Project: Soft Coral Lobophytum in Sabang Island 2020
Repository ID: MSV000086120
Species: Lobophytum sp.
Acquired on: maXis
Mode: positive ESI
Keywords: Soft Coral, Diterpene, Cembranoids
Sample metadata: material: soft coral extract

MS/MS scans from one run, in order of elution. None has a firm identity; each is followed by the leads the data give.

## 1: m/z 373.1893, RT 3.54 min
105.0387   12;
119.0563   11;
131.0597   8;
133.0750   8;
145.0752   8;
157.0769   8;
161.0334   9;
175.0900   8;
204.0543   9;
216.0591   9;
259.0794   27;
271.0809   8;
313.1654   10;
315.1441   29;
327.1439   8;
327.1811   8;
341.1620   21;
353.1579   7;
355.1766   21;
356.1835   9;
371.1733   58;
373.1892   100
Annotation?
Precursor loses CH4O to 341.1620.

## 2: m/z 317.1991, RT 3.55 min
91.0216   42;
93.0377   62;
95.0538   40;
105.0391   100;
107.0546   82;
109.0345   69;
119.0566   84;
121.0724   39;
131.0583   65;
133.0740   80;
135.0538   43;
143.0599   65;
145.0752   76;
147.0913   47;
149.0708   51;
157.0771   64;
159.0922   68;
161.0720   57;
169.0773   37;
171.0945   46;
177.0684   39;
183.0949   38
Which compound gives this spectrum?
Low-mass fragments fit 143.0599 C9H7N2+.

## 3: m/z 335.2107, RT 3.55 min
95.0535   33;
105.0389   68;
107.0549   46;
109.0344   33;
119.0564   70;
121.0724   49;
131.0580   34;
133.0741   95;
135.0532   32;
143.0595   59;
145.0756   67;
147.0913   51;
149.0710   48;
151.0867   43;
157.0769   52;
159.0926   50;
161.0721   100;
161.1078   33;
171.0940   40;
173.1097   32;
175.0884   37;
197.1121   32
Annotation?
Low-mass fragments fit 161.1078 C10H13N2+, 151.0867 C8H11N2O+.

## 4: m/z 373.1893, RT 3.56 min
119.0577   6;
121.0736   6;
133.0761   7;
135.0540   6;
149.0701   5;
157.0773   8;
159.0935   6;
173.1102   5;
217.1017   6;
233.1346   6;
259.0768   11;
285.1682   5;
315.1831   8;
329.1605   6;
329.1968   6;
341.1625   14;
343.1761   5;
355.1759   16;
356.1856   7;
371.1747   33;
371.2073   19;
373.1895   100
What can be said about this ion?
Precursor loses CH4O to 341.1625.

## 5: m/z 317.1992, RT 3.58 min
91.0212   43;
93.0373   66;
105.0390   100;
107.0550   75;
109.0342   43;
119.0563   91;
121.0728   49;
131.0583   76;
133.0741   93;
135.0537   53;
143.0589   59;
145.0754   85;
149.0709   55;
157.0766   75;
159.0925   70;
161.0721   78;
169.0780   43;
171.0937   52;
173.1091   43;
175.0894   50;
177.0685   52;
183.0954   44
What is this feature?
No confident match or formula.

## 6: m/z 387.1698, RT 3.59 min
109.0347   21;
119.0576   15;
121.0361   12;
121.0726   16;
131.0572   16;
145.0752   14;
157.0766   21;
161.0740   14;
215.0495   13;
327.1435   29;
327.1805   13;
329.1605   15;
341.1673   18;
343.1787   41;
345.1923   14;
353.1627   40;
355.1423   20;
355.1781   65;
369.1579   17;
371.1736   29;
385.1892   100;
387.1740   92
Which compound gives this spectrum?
Precursor loses H2O to 369.1579, CH4O to 355.1423, CO2 to 343.1787.

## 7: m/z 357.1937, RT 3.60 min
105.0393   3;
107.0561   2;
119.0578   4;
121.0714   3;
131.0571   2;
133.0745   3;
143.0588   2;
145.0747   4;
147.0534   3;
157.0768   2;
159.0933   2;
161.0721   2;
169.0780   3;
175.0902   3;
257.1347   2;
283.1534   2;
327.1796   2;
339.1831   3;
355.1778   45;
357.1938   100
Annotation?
Ranked ion formulas (unconfirmed): C17H30N2O4P+ (score 0.29, explains 40%).

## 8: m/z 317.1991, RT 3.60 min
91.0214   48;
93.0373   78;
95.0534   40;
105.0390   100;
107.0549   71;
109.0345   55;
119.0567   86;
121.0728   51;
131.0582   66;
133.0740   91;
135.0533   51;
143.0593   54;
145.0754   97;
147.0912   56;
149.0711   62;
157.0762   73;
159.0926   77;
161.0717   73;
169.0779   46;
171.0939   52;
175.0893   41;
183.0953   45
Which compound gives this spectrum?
Unassigned.
